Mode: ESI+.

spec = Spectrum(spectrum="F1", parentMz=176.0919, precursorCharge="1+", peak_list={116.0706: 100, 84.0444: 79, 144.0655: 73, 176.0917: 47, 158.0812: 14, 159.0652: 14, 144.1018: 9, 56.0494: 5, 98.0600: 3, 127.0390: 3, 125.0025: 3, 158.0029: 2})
[M+H]+ of C7H13NO4; best candidate, uncertain: dimethyl 2-aminopentanedioate, COC(=O)CCC(N)C(=O)OC. Class: Carboxylic acids and derivatives. (p = 0.70). Eluted at 1.1 min.
Peaks:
  56.0494 C3H6N+
  84.0444 C4H6NO+ loss of C3H8O3
  116.0706 C5H10NO2+ loss of C2H4O2
  144.0655 C6H10NO3+ loss of CH4O
  158.0812 C7H12NO3+ loss of H2O
  159.0652 C7H11O4+ loss of NH3
  176.0917 C7H14NO4+ (precursor)
Chance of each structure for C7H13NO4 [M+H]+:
  dimethyl 2-aminopentanedioate, COC(=O)CCC(N)C(=O)OC 0.70
  none of these 0.30

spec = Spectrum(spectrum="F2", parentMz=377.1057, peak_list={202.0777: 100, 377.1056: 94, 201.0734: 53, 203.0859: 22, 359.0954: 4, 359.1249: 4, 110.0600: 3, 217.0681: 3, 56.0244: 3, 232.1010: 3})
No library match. Candidate ion formulas, none certain: C19H21O6S+ (score 0.48, explains 79%). Losses from the precursor: C6H8O6 to 201.0734. Eluted at 1.2 min.

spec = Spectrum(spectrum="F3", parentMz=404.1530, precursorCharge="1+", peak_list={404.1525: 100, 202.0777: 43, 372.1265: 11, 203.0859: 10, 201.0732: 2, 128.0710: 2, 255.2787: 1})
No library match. Candidate ion formulas, none certain: C21H26NO5S+ (score 0.88, explains 93%). Top candidate: [M+H]+ of C21H25NO5S. If C21H26NO5S+: main product ions: 372.1265 C20H22NO4S+, 201.0732 C13H13S+, 128.0710 C6H10NO2+. Losses from the precursor: CH4O to 372.1265. Eluted at 1.3 min.

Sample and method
Listed for the study as a whole: Synechococcus, environmental samples
Acquired on: Orbitrap Exploris 480
This injection: method: Pos mode, MS2, Orbitrap Exploris 480, C18; material: marine DOM extract only
Title: DOM Interlab Ring Trial LCMS - Lab 26
